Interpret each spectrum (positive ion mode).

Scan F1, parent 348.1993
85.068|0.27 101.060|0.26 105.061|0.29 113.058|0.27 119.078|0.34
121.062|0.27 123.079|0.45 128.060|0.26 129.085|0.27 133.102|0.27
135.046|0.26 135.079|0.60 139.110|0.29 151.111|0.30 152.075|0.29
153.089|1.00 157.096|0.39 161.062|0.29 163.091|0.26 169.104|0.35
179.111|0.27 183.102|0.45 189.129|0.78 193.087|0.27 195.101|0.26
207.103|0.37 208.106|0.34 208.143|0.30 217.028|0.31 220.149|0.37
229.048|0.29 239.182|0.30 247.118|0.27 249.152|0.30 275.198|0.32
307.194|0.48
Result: By mass alone: 133.102 C10H13+, 101.060 C5H9O2+. Elutes at 219 s.

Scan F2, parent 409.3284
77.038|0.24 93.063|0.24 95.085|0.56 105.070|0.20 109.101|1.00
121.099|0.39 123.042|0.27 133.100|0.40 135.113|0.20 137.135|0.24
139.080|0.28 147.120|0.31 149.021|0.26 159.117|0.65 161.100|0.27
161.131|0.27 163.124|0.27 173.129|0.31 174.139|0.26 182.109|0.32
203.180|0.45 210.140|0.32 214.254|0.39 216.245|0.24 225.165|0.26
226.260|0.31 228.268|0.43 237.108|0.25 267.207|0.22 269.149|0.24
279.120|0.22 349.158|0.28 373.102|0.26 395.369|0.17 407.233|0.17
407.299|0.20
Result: By mass alone: 159.117 C12H15+, 135.113 C5H15N2O2+, 109.101 C8H13+, 105.070 C8H9+, 77.038 C6H5+. Elutes at 500 s.

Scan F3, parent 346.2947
79.052|0.16 81.070|0.22(C6H9+) 83.083|0.17 84.092|0.12 91.055|0.27(C7H7+)
93.069|0.36 95.086|0.53(C7H11+) 97.064|0.17 97.099|0.20 107.086|0.48(C8H11+)
109.098|0.19 111.081|0.22(C7H11O+) 119.084|0.08 121.101|1.00(C9H13+) 122.105|0.10
123.116|0.15 123.145|0.09 125.096|0.20(C8H13O+) 135.117|0.61(C10H15+) 136.122|0.17
137.132|0.11(C10H17+) 141.130|0.08 149.129|0.19 153.127|0.11(C10H17O+) 163.149|0.21
177.168|0.10 213.068|0.09 219.209|0.59(C16H27+) 220.214|0.17 237.220|0.34(C16H29O+)
255.232|0.09(C16H31O2+ loss of C3H9NO2) 270.326|0.10 293.183|0.09 311.188|0.31 311.258|0.20(C19H35O3+ loss of H2O + NH3)
329.221|0.10
Result: Ion C19H40NO4+, likely [M+NH4]+ of C19H36O4; structure open. Likely class: Glycerolipids. Confidence 0.96. Elutes at 402 s.

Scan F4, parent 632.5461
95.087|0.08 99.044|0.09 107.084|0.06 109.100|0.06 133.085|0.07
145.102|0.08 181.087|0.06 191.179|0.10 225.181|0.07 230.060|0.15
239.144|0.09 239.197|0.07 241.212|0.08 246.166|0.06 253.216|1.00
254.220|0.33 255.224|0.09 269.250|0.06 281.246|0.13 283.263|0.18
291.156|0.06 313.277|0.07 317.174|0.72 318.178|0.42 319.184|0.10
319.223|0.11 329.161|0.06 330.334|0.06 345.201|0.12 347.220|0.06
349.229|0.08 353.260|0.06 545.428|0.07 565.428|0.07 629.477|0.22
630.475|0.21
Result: By mass alone: 145.102 C11H13+, 95.087 C7H11+. Elutes at 567 s.

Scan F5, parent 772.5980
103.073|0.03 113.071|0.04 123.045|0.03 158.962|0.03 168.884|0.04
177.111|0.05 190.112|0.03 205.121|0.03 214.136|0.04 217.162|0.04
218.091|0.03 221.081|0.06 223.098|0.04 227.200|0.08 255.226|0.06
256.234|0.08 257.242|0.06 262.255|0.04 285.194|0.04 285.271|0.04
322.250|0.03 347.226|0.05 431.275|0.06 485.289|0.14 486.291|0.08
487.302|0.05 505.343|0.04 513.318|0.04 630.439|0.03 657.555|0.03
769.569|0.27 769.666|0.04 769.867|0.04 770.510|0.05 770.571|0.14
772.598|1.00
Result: By mass alone: 123.045 C7H7O2+, 113.071 C5H9N2O+. Elutes at 577 s.

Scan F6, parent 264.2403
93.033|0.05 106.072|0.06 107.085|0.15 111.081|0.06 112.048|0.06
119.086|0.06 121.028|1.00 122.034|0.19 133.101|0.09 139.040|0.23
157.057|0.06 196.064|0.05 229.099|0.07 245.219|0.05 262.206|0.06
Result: No annotation. Elutes at 439 s.

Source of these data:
Sample origin: Homo sapiens
Mass spectrometer: maXis
Material: face skin swab
Method: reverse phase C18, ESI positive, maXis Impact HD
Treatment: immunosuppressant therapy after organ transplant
Time: lab visit
Clinical group: transplant recipients, chronic illness
Side: Right
Extract: methanol 100%
Study: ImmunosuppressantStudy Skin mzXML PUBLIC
